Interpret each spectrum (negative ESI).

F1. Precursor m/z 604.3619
Very strong (> 50 %) | 293.249 [C19H33O2-]
Strong (15–50 %) | 59.014 [C2H3O2-] 530.325 [C27H49NO7P-]
Medium (4–15 %) | 78.959 [O3P-] 294.251
Weak (≤ 4 %) | 152.996 167.011 254.080 531.329 544.208 604.363 [C30H55NO9P- precursor]
Annotation: Best ion formula, uncertain: C30H55NO9P-. (p = 0.51). Collision energy 27.5.

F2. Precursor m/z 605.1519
Very strong (> 50 %) | 85.030 [C4H5O2-]
Strong (15–50 %) | 96.960 191.020 [C6H7O7-]
Medium (4–15 %) | 57.035 [C3H5O-] 59.014 [C2H3O2-] 71.014 [C3H3O2-] 111.009 [C5H3O3-] 129.020 [C5H5O4-] 147.030 [C5H7O5-]
Weak (≤ 4 %) | 55.019 72.993 75.009 83.014 84.022 114.934 135.984 241.087 353.103
Annotation: Best ion formula, uncertain: C28H29O15-. (p = 0.80). Collision energy 27.5.

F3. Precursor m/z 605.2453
Very strong (> 50 %) | 59.014 [C2H3O2-] 61.988 133.015 [C4H5O5-] 561.257 [C26H41O13-]
Strong (15–50 %) | 71.014 [C3H3O2-] 113.025 [C5H5O3-] 115.004 [C4H3O4-] 519.243
Medium (4–15 %) | 73.030 [C3H5O2-] 85.030 [C4H5O2-] 89.025 [C3H5O3-] 96.960 99.009 [C4H3O3-] 101.024 [C4H5O3-] 107.050 [C7H7O-] 123.082 [C8H11O-] 189.128 [C13H17O-] 207.139 [C13H19O2-]
Annotation: Ion formula C27H41O15-; adduct and structure open. (p = 1.00). Collision energy 27.5.

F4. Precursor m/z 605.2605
Very strong (> 50 %) | 167.035 [C8H7O4-] 605.261 [C31H41O12- precursor]
Strong (15–50 %) | 59.014 [C2H3O2-] 73.030 [C3H5O2-] 101.025 [C4H5O3-] 107.014 123.045 [C7H7O2-] 166.027 [C8H6O4-•] 383.187 [C23H27O5-]
Medium (4–15 %) | 67.019 [C4H3O-] 71.014 [C3H3O2-] 81.035 [C5H5O-] 91.019 95.014 [C5H3O2-] 108.022 [C6H4O2-•] 111.009 [C5H3O3-] 125.024 [C6H5O3-] 152.012 [C7H4O4-•]
Annotation: Ion C31H41O12-, likely [M-H]- of C31H42O12; structure open. (p = 0.78). Collision energy 27.5.

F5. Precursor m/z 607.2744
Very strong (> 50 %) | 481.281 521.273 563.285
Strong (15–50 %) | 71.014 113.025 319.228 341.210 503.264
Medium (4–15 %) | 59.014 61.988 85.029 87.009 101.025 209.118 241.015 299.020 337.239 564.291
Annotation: Losses from the precursor: CO2 to 563.285, C3H2O3 to 521.273. Low-mass fragments fit 113.025 C5H5O3-, 101.025 C4H5O3-, 87.009 C3H3O3-, 85.029 C4H5O2-, 71.014 C3H3O2-, 59.014 C2H3O2-. Collision energy 27.5.

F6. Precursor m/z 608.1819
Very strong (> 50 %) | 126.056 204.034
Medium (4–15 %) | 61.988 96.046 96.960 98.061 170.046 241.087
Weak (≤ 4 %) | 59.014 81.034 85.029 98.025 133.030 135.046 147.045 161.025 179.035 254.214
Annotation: Low-mass fragments fit 170.046 C7H8NO4-, 126.056 C6H8NO2-, 98.061 C5H8NO-, 96.046 C5H6NO-. Collision energy 27.5.

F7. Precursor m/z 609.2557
Very strong (> 50 %) | 59.014 [C2H3O2-] 271.025 300.027 [C15H8O7-•]
Strong (15–50 %) | 61.988 71.014 [C3H3O2-] 73.030 [C3H5O2-] 101.025 [C4H5O3-] 151.004 211.134 [C12H19O3-] 255.030 301.036 [C15H9O7-]
Medium (4–15 %) | 85.030 [C4H5O2-] 89.025 [C3H5O3-] 113.025 [C5H5O3-] 243.030 [C13H7O5-] 315.159 397.136 [C15H25O12-] 549.234 [C28H37O11-]
Annotation: Best ion formula, uncertain: C30H41O13-. (p = 0.89). Collision energy 27.5.

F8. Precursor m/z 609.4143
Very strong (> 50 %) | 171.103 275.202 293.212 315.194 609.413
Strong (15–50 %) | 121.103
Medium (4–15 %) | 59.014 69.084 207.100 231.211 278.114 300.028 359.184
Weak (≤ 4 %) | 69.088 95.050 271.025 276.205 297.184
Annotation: Low-mass fragments fit 171.103 C9H15O3-, 121.103 C9H13-. Collision energy 27.5.

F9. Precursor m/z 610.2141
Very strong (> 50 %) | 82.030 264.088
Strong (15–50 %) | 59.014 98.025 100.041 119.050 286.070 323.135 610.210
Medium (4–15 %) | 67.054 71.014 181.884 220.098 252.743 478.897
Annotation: Tentative formulas, best first: C28H36NO14- 0.88. Top candidate: [M-H]- of C28H37NO14. Assuming C28H36NO14-: peaks explained: 323.135 C13H23O9-, 264.088 C13H14NO5-, 220.098 C12H14NO3-, 119.050 C8H7O-, 100.041 C4H6NO2-, 98.025 C4H4NO2-, 82.030 C4H4NO-, 71.014 C3H3O2-, 59.014 C2H3O2-. Collision energy 27.5.

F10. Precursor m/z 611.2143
Very strong (> 50 %) | 173.061 [C11H9O2-] 281.119 [C18H17O3-]
Strong (15–50 %) | 263.108 [C18H15O2-] 279.103 [C18H15O3-] 611.214 [C32H35O12- precursor]
Medium (4–15 %) | 59.014 [C2H3O2-] 73.030 [C3H5O2-] 107.050 [C7H7O-] 125.025 [C6H5O3-] 253.087 [C16H13O3-] 261.093 [C18H13O2-] 371.129 [C24H19O4-] 389.139 [C24H21O5-]
Weak (≤ 4 %) | 71.014 101.024 245.098 282.122 329.087
Annotation: Best ion formula, uncertain: C32H35O12-. (p = 0.83). Collision energy 27.5.

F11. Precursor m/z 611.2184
Very strong (> 50 %) | 85.030 [C4H5O2-]
Strong (15–50 %) | 57.035 [C3H5O-] 59.014 [C2H3O2-] 113.025 [C5H5O3-] 147.030 [C5H7O5-] 167.071 [C9H11O3-] 191.020 [C6H7O7-]
Medium (4–15 %) | 71.014 [C3H3O2-] 73.029 [C3H5O2-] 83.014 [C4H3O2-] 89.024 [C3H5O3-] 101.025 [C4H5O3-] 129.019 [C5H5O4-] 135.045 [C8H7O2-] 161.025 [C9H5O3-] 161.045 [C6H9O5-] 491.178 [C21H31O13-] 551.200 [C23H35O15-]
Annotation: Best ion formula, uncertain: C25H39O17-. (p = 0.60). Collision energy 27.5.

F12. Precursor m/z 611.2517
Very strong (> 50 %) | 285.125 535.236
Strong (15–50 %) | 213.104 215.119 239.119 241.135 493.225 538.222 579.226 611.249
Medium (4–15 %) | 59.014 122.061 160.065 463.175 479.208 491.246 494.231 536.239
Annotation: Tentative formulas, best first: C34H35N4O7- 0.18. Losses from the precursor: CH4O to 579.226. Low-mass fragments fit 122.061 C7H8NO-, 59.014 C2H3O2-. Collision energy 27.5.

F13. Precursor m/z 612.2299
Very strong (> 50 %) | 264.088 [C13H14NO5-]
Strong (15–50 %) | 82.030 [C4H4NO-] 100.040 [C4H6NO2-] 119.050 [C8H7O-]
Medium (4–15 %) | 72.046 [C3H6NO-] 98.025 [C4H4NO2-] 101.117 192.104 [C11H14NO2-] 218.083 [C12H12NO3-] 220.098 [C12H14NO3-] 237.828
Annotation: Best ion formula, uncertain: C28H38NO14-. (p = 0.52). Collision energy 27.5.

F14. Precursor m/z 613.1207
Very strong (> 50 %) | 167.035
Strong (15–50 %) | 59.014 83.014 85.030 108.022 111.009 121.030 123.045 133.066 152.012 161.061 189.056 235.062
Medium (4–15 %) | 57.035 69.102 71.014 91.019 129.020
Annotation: Tentative formulas, best first: C29H25O15- 0.90; C30H29O10S2- 0.09. Top candidate: [M-H]- of C29H26O15. Assuming C29H25O15-: main product ions: 235.062 C12H11O5-, 189.056 C11H9O3-, 167.035 C8H7O4-, 161.061 C10H9O2-, 133.066 C9H9O-, 129.020 C5H5O4-, 123.045 C7H7O2-, 121.030 C7H5O2-, 111.009 C5H3O3-, 85.030 C4H5O2-, 83.014 C4H3O2-, 71.014 C3H3O2-, 59.014 C2H3O2-, 57.035 C3H5O-. Collision energy 27.5.

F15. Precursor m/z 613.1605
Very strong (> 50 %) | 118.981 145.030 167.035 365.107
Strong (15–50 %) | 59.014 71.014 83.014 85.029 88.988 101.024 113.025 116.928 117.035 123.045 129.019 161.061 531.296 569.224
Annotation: Low-mass fragments fit 129.019 C5H5O4-, 123.045 C7H7O2-, 113.025 C5H5O3-, 101.024 C4H5O3-, 85.029 C4H5O2-, 83.014 C4H3O2-, 71.014 C3H3O2-, 59.014 C2H3O2-. Collision energy 27.5.

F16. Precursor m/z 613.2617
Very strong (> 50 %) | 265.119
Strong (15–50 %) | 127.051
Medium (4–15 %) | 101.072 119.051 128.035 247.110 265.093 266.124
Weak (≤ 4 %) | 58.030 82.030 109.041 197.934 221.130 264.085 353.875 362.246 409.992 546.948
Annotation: Tentative formulas, best first: C28H41N2O13- 0.64. Top candidate: [M-H]- of C28H42N2O13. Assuming C28H41N2O13-: fragments: 265.119 C13H17N2O4-, 265.093 C10H17O8-, 247.110 C13H15N2O3-, 128.035 C5H6NO3-, 127.051 C5H7N2O2-, 119.051 C8H7O-, 101.072 C4H9N2O-. Collision energy 27.5.

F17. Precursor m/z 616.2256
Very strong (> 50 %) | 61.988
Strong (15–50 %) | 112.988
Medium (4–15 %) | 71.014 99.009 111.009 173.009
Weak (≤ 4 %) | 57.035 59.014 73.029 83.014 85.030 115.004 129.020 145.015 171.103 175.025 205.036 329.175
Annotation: Tentative formulas, best first: C27H38NO15- 0.77. Assuming C27H38NO15-: main product ions: 173.009 C6H5O6-, 112.988 C4HO4-, 111.009 C5H3O3-, 99.009 C4H3O3-, 71.014 C3H3O2-. Collision energy 27.5.

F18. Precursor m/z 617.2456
Very strong (> 50 %) | 617.246 [C28H41O15- precursor]
Strong (15–50 %) | 121.030 [C7H5O2-] 197.046 [C9H9O5-]
Medium (4–15 %) | 59.014 [C2H3O2-] 61.988 71.014 [C3H3O2-] 85.030 [C4H5O2-] 95.014 [C5H3O2-] 123.009 133.014 [C4H5O5-] 137.024 [C7H5O3-] 139.004 153.056 [C8H9O3-] 309.134 [C16H21O6-] 485.203 [C23H33O11-]
Weak (≤ 4 %) | 69.057 101.025 [C4H5O3-] 292.132 [C16H20O5-•]
Annotation: Best ion formula, uncertain: C28H41O15-. (p = 0.85). Collision energy 27.5.

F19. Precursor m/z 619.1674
Very strong (> 50 %) | 353.103 [C20H17O6-]
Strong (15–50 %) | 59.014 [C2H3O2-] 135.045 [C8H7O2-] 179.035 [C9H7O4-] 279.066 323.057 [C18H11O6-] 338.080 [C19H14O6-•]
Medium (4–15 %) | 71.014 [C3H3O2-] 73.029 [C3H5O2-] 85.029 [C4H5O2-] 101.024 [C4H5O3-] 113.025 [C5H5O3-] 161.025 [C9H5O3-] 251.071 [C16H11O3-] 263.072 [C17H11O3-] 294.088 295.061 [C17H11O5-] 354.105
Annotation: Best ion formula, uncertain: C29H31O15-. (p = 0.88). Collision energy 27.5.

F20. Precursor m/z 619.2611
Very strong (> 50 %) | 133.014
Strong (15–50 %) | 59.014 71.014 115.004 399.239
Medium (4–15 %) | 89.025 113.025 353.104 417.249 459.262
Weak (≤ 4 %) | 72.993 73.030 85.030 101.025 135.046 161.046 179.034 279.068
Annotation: Low-mass fragments fit 115.004 C4H3O4-, 71.014 C3H3O2-, 59.014 C2H3O2-. Collision energy 27.5.

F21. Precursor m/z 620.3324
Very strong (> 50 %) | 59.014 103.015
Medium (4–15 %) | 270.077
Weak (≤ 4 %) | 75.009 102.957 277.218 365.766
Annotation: Tentative formulas, best first: C28H51N3O10P- 0.51; C29H51ClN3O9- 0.15. Top candidate: [M-H]- of C28H52N3O10P. Assuming C28H51N3O10P-: fragments: 270.077 C15H12NO4-, 103.015 C2H3N2O3-, 59.014 C2H3O2-. Collision energy 27.5.

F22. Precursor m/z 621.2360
Very strong (> 50 %) | 116.929 489.190 501.230 533.257 [C33H33N4O3-] 545.220 [C33H29N4O4-] 548.206 [C32H28N4O5-•] 621.234 [C35H33N4O7- precursor]
Strong (15–50 %) | 245.043 [C8H9N2O7-] 270.077 [C15H12NO4-] 486.208 [C33H28NO3-] 488.186 518.229 559.238 [C34H31N4O4-] 562.222 [C33H30N4O5-•] 577.248 [C34H33N4O5-]
Medium (4–15 %) | 78.959 152.996 561.208
Annotation: Best ion formula, uncertain: C35H33N4O7-. (p = 0.82). Collision energy 27.5.

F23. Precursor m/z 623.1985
Very strong (> 50 %) | 85.030 [C4H5O2-]
Strong (15–50 %) | 59.014 [C2H3O2-] 71.014 [C3H3O2-] 73.030 [C3H5O2-] 101.025 [C4H5O3-] 161.025 [C9H5O3-] 191.020 [C6H7O7-] 339.123
Medium (4–15 %) | 57.035 [C3H5O-] 89.025 [C3H5O3-] 113.024 [C5H5O3-] 129.019 [C5H5O4-] 133.030 [C8H5O2-] 135.045 [C8H7O2-] 147.030 [C5H7O5-] 161.046 [C6H9O5-] 209.030 [C6H9O8-] 623.197 [C29H35O15- precursor]
Annotation: Best ion formula, uncertain: C29H35O15-. (p = 0.87). Collision energy 27.5.
Structure candidates for C28H34O13 [M+HCOO]-, most likely first: Podorhizol beta-glucoside, COc1cc(C(OC2OC(CO)C(O)C(O)C2O)C2C(=O)OCC2Cc2ccc3c(c2)OCO3)cc(OC)c1OC, p=10%; none of these, p=90%

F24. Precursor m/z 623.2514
Very strong (> 50 %) | 547.236 [C33H31N4O4-] 623.252 [C35H35N4O7- precursor]
Strong (15–50 %) | 106.066 [C7H8N-] 265.099 [C16H13N2O2-]
Medium (4–15 %) | 108.082 [C7H10N-] 190.051 [C10H8NO3-] 221.110 249.104 [C16H13N2O-] 250.075 251.084 [C15H11N2O2-] 267.114 [C16H15N2O2-] 293.094 [C17H13N2O3-] 295.110 [C17H15N2O3-] 503.246 529.227 [C33H29N4O3-] 548.239 591.224 [C34H31N4O6-]
Weak (≤ 4 %) | 225.104
Annotation: Best ion formula, uncertain: C35H35N4O7-. (p = 0.84). Collision energy 27.5.

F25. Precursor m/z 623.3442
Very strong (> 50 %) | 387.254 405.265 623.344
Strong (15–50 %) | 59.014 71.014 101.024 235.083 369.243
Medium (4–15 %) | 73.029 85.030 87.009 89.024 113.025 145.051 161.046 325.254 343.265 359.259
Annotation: Tentative formulas, best first: C33H51O11- 0.88. Top candidate: [M-H]- of C33H52O11. Assuming C33H51O11-: fragment formulas: 405.265 C24H37O5-, 387.254 C24H35O4-, 369.243 C24H33O3-, 359.259 C23H35O3-, 343.265 C23H35O2-, 325.254 C23H33O-, 235.083 C9H15O7-, 161.046 C6H9O5-, 145.051 C6H9O4-, 113.025 C5H5O3-, 101.024 C4H5O3-, 89.024 C3H5O3-, 87.009 C3H3O3-, 85.030 C4H5O2-, 73.029 C3H5O2-, 71.014 C3H3O2-, 59.014 C2H3O2-. Collision energy 27.5.

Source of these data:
Source given for the study: Leonurus japonicus
Acquired on: Q Exactive
Study: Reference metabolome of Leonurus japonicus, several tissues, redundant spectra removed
